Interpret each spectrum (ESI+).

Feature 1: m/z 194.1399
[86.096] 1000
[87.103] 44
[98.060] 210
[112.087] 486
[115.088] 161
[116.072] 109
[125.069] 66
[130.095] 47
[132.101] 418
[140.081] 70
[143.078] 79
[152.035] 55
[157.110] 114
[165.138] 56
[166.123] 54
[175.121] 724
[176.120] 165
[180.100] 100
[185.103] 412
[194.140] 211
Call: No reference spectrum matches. Formula: undetermined. Fragments with one fitting formula: 86.096 C5H12N+. Eluted at 50 s.

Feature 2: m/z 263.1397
[84.044] 85 [C4H6NO+]
[84.082] 117
[86.096] 594 [C5H12N+]
[87.100] 38
[116.070] 41 [C5H10NO2+]
[120.080] 152
[126.051] 42
[129.101] 66 [C6H13N2O+]
[130.049] 40 [C5H8NO3+]
[130.085] 77 [C6H12NO2+]
[132.103] 72
[133.107] 38
[136.076] 62 [C8H10NO+]
[148.074] 35
[157.136] 196
[166.084] 60
[171.109] 77
[185.133] 35
[199.112] 44
[217.133] 36 [C13H17N2O+ loss of CH2O2]
[244.167] 161
[263.139] 1000 [precursor]
Call: Ion C14H19N2O3+, likely [M+H]+ of C14H18N2O3; structure open. This scan alone may not settle the call. Eluted at 52 s.

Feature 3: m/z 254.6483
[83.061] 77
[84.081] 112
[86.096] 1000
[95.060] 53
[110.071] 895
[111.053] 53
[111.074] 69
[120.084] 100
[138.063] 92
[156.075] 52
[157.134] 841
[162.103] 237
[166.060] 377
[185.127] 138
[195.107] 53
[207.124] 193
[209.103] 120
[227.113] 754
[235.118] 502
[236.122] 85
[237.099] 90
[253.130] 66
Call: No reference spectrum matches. Formula: undetermined. Eluted at 52 s.

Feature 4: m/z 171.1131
[84.956] 24
[86.098] 26
[87.099] 19
[94.063] 26
[98.097] 217 [C6H12N+ loss of C2H3NO2]
[100.077] 49 [C5H10NO+ loss of C3H5NO]
[101.901] 19
[114.107] 31
[115.057] 25
[116.068] 27
[124.074] 24 [C7H10NO+ loss of CH5NO]
[125.096] 25
[126.092] 137 [C7H12NO+ loss of CH3NO]
[127.093] 55
[130.084] 23
[143.116] 317
[150.100] 27
[171.113] 1000 [precursor]
Call: Ion C8H15N2O2+, likely [M+H]+ of C8H14N2O2; structure open. This scan alone may not settle the call. Eluted at 52 s.
Ranked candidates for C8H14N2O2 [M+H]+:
  CCC(C)C1NC(=O)CNC1=O: 0.21
  3-(2-methylpropyl)piperazine-2,5-dione, CC(C)CC1NC(=O)CNC1=O: 0.16
  3,3-diethylpiperazine-2,5-dione, CCC1(CC)NC(=O)CNC1=O: 0.07
  3-butylpiperazine-2,5-dione, CCCCC1NC(=O)CNC1=O: 0.04
  none of these: 0.52

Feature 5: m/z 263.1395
[84.045] 107 [C4H6NO+]
[84.078] 31
[86.097] 382 [C5H12N+]
[87.100] 39
[119.048] 44 [C8H7O+]
[120.080] 61
[129.102] 50 [C6H13N2O+]
[130.049] 32 [C5H8NO3+]
[132.100] 53 [C6H14NO2+]
[133.105] 49
[136.076] 137 [C8H10NO+]
[147.112] 47 [C6H15N2O2+]
[157.135] 247
[166.086] 77 [C9H12NO2+ loss of C5H7NO]
[167.084] 37
[168.087] 35
[169.088] 28
[171.077] 30 [C7H11N2O3+ loss of C7H8]
[171.110] 33
[244.169] 183
[245.167] 52
[263.138] 1000 [precursor]
Call: Ion C14H19N2O3+, likely [M+H]+ of C14H18N2O3; structure open. This scan alone may not settle the call. Eluted at 53 s.

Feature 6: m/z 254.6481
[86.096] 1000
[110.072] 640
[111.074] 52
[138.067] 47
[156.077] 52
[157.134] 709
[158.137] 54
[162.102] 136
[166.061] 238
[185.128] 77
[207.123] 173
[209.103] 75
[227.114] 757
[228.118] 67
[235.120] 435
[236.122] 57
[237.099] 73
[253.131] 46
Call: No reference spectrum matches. Formula: undetermined. Eluted at 55 s.

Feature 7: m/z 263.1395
[84.044] 30 [C4H6NO+]
[84.082] 69 [C5H10N+]
[86.096] 450 [C5H12N+]
[110.077] 29
[129.100] 59
[130.088] 30
[132.103] 62 [C6H14NO2+]
[133.106] 76
[136.078] 92
[147.111] 31
[157.097] 27 [C7H13N2O2+]
[157.133] 97
[158.141] 29
[166.086] 70 [C9H12NO2+ loss of C5H7NO]
[171.112] 46 [C8H15N2O2+ loss of C6H4O]
[196.086] 28
[199.115] 55
[217.134] 30 [C13H17N2O+ loss of CH2O2]
[244.168] 168
[256.129] 27
[261.138] 27
[263.140] 1000
Call: Ion C14H19N2O3+, likely [M+H]+ of C14H18N2O3; structure open. This scan alone may not settle the call. Eluted at 55 s.

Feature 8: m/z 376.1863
[84.044] 55 [C4H6NO+]
[86.097] 421 [C5H12N+]
[116.071] 302 [C5H10NO2+]
[129.101] 155 [C6H13N2O+]
[136.076] 308 [C8H10NO+]
[143.117] 49 [C7H15N2O+]
[157.097] 187 [C7H13N2O2+]
[171.113] 213 [C8H15N2O2+]
[199.181] 68
[205.119] 223 [C8H17N2O4+]
[217.082] 70 [C8H13N2O5+]
[225.158] 44 [C12H21N2O2+]
[233.129] 1000 [C13H17N2O2+]
[234.130] 120
[245.081] 54 [C14H13O4+]
[261.124] 542 [C14H17N2O3+]
[262.135] 91 [C17H16N3+]
[270.182] 143
[279.135] 234 [C14H19N2O4+ loss of C5H7NO]
[376.187] 92 [precursor]
Call: [M+H]+ of C19H25N3O5; a weak lead is Pro-Tyr-Pro, O=C(NC(Cc1ccc(O)cc1)C(=O)N1CCCC1C(=O)O)C1CCCN1 or something close to it. Eluted at 55 s.
Ranked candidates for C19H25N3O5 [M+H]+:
  Pro-Tyr-Pro, O=C(NC(Cc1ccc(O)cc1)C(=O)N1CCCC1C(=O)O)C1CCCN1: 0.17
  none of these: 0.83

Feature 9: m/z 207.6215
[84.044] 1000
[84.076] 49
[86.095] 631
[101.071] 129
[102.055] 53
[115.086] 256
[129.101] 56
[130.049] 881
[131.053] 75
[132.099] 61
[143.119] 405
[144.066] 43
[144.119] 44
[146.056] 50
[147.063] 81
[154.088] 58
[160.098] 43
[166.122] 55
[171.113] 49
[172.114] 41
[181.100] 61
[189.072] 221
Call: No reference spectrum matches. Formula: undetermined. Eluted at 55 s.

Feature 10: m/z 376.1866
[86.096] 70 [C5H12N+]
[116.070] 190 [C5H10NO2+]
[136.075] 181 [C8H10NO+]
[171.113] 43 [C8H15N2O2+]
[217.082] 45 [C8H13N2O5+]
[233.129] 1000 [C13H17N2O2+]
[234.131] 105
[261.124] 510 [C14H17N2O3+]
[262.127] 54
[279.133] 210 [C14H19N2O4+ loss of C5H7NO]
[376.187] 130 [precursor]
Call: Likely Pro-Tyr-Pro, O=C(NC(Cc1ccc(O)cc1)C(=O)N1CCCC1C(=O)O)C1CCCN1 or a close isomer (C19H25N3O5, [M+H]+). Eluted at 56 s.
Ranked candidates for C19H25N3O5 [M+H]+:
  Pro-Tyr-Pro, O=C(NC(Cc1ccc(O)cc1)C(=O)N1CCCC1C(=O)O)C1CCCN1: 0.73
  none of these: 0.27

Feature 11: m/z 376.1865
[84.044] 61 [C4H6NO+]
[84.082] 49
[86.097] 215 [C5H12N+]
[102.054] 49 [C4H8NO2+]
[116.070] 244 [C5H10NO2+]
[120.080] 141
[129.103] 68 [C6H13N2O+]
[136.075] 330 [C8H10NO+]
[147.076] 40 [C5H11N2O3+]
[217.085] 57 [C13H13O3+]
[229.155] 66 [C11H21N2O3+]
[233.128] 1000 [C13H17N2O2+]
[234.132] 92
[245.078] 75
[261.122] 439 [C14H17N2O3+]
[262.127] 47
[279.131] 227
[312.193] 114
[358.185] 58
[376.188] 146 [precursor]
Call: Likely Pro-Tyr-Pro, O=C(NC(Cc1ccc(O)cc1)C(=O)N1CCCC1C(=O)O)C1CCCN1 or a close isomer (C19H25N3O5, [M+H]+). Eluted at 57 s.
Ranked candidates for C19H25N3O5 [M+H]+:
  Pro-Tyr-Pro, O=C(NC(Cc1ccc(O)cc1)C(=O)N1CCCC1C(=O)O)C1CCCN1: 0.70
  none of these: 0.30

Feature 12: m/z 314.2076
[84.081] 111 [C5H10N+]
[86.097] 133 [C5H12N+]
[104.056] 41
[110.071] 47 [C5H8N3+]
[116.073] 41
[120.081] 101
[129.102] 99 [C6H13N2O+]
[169.134] 1000 [C9H17N2O+]
[170.138] 56
[197.128] 740 [C10H17N2O2+]
[198.132] 98
[203.117] 70 [C12H15N2O+]
[215.140] 174 [C10H19N2O3+ loss of C5H9NO]
[217.153] 191 [C10H21N2O3+ loss of C5H7NO]
[229.154] 119 [C11H21N2O3+ loss of C4H7NO]
[235.109] 44
[314.206] 444 [precursor]
Call: Likely Pro-Val-Val, CC(C)C(NC(=O)C(NC(=O)C1CCCN1)C(C)C)C(=O)O or a close isomer (C15H27N3O4, [M+H]+). Class: Polypeptides. Eluted at 58 s.
Ranked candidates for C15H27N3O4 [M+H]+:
  Pro-Val-Val, CC(C)C(NC(=O)C(NC(=O)C1CCCN1)C(C)C)C(=O)O: 0.75
  none of these: 0.25

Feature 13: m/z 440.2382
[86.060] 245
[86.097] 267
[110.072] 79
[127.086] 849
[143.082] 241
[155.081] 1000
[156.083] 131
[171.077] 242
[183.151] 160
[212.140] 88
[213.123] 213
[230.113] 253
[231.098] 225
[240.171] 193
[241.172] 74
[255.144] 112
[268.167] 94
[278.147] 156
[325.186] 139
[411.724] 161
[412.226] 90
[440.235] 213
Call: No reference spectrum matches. Candidate ion formulas, none certain: C21H34N3O7+ (84% of fragment height). Fragments with one fitting formula: 86.097 C5H12N+, 86.060 C4H8NO+. Eluted at 58 s.

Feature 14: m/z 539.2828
[116.069] 67 [C5H10NO2+]
[127.086] 306 [C6H11N2O+]
[136.076] 301 [C8H10NO+]
[155.081] 323 [C7H11N2O2+]
[171.076] 41 [C7H11N2O3+]
[181.098] 98 [C9H13N2O2+]
[189.088] 78 [C8H9N6+]
[215.140] 207 [C10H19N2O3+]
[227.103] 214
[245.113] 104
[268.128] 81 [C12H18N3O4+]
[292.129] 240 [C14H18N3O4+]
[293.133] 52
[325.150] 123 [C14H21N4O5+]
[373.171] 44 [C15H25N4O7+]
[385.207] 174 [C17H29N4O6+]
[421.172] 192 [C19H25N4O7+]
[422.178] 60
[442.267] 39
[482.261] 71 [C22H36N5O7+ loss of C2H3NO]
[521.271] 56 [C24H37N6O7+ loss of H2O]
[539.283] 1000 [precursor]
Call: Ion C24H39N6O8+, likely [M+H]+ of C24H38N6O8; structure open. Class: Polypeptides. This scan alone may not settle the call. Eluted at 58 s.
Ranked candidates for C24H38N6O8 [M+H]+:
  CC(C)C(NC(=O)C1CCCN1C(=O)CNC(=O)C1CC(O)CN1C(=O)C1CCCN1C(=O)CN)C(=O)O (in silico): 0.19
  none of these: 0.81

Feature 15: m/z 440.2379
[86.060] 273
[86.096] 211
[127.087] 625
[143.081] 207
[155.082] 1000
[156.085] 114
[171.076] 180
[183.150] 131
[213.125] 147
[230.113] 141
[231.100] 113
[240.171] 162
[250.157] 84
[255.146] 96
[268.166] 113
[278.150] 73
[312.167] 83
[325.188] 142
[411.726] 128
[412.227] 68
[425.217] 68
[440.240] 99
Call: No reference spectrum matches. Formula: undetermined. Fragments with one fitting formula: 86.096 C5H12N+, 86.060 C4H8NO+. Eluted at 58 s.

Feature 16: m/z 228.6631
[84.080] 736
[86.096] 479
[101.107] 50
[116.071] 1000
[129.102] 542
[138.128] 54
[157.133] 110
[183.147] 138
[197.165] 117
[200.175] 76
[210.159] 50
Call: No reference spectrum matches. Formula: undetermined. Eluted at 61 s.

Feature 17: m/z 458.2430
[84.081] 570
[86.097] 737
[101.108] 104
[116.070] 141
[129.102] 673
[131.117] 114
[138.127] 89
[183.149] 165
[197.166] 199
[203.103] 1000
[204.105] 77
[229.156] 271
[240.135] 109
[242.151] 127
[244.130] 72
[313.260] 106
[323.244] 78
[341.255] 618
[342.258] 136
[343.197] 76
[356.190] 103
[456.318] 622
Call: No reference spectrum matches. Formula: undetermined. Fragments with one fitting formula: 138.127 C9H16N+, 116.070 C5H10NO2+, 101.108 C5H13N2+, 86.097 C5H12N+, 84.081 C5H10N+. Eluted at 62 s.

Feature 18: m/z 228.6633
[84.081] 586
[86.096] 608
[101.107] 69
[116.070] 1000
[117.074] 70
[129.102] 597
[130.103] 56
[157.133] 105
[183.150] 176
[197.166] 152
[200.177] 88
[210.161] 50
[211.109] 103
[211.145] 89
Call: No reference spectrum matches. Formula: undetermined. Eluted at 63 s.

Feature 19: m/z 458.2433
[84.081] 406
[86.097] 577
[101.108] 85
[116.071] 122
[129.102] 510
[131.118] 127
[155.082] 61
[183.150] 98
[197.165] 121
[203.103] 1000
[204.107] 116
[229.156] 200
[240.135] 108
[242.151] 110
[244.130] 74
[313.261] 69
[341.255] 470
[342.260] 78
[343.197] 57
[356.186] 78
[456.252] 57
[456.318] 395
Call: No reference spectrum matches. Formula: undetermined. Fragments with one fitting formula: 116.071 C5H10NO2+, 101.108 C5H13N2+, 86.097 C5H12N+, 84.081 C5H10N+. Eluted at 63 s.

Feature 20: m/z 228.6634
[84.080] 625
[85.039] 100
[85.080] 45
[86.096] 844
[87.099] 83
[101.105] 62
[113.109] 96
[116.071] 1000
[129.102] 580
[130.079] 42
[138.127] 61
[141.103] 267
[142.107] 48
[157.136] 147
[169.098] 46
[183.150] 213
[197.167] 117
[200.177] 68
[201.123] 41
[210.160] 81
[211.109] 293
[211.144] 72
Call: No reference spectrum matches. Formula: undetermined. Eluted at 64 s.

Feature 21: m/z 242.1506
[84.044] 263 [C4H6NO+]
[84.080] 62 [C5H10N+]
[86.097] 583 [C5H12N+]
[110.071] 82 [C5H8N3+]
[129.073] 42
[129.102] 103 [C6H13N2O+]
[141.102] 70 [C7H13N2O+]
[152.111] 56
[197.129] 893 [C10H17N2O2+ loss of CH3NO]
[198.131] 111
[225.124] 1000 [C11H17N2O3+ loss of NH3]
[226.126] 115
Call: [M+H]+ of C11H19N3O3; a weak lead is CC(C)CC1NC(=O)C(CCC(N)=O)NC1=O or something close to it. Eluted at 65 s.
Ranked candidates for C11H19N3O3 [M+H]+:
  CC(C)CC1NC(=O)C(CCC(N)=O)NC1=O: 0.60
  3-(5-butan-2-yl-3,6-dioxopiperazin-2-yl)propanamide, CCC(C)C1NC(=O)C(CCC(N)=O)NC1=O (in silico): 0.03
  none of these: 0.37

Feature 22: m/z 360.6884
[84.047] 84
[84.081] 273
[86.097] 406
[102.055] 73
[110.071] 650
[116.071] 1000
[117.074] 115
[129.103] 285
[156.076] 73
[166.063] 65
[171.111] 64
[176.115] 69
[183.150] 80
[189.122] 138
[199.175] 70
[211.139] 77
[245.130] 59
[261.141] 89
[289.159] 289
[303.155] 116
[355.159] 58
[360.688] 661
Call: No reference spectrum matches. Formula: undetermined. Fragments with one fitting formula: 129.103 C6H13N2O+, 116.071 C5H10NO2+, 102.055 C4H8NO2+, 86.097 C5H12N+, 84.081 C5H10N+. Eluted at 65 s.

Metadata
Source given for the study: Homo sapiens
Mass spectrometer: maXis
Material: culture supernatant
Setting: aerobic
Method: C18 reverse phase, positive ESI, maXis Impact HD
Medium: brain heart infusion broth
Extract: SPE, 100% methanol elution
Dataset: HMP cultures full set
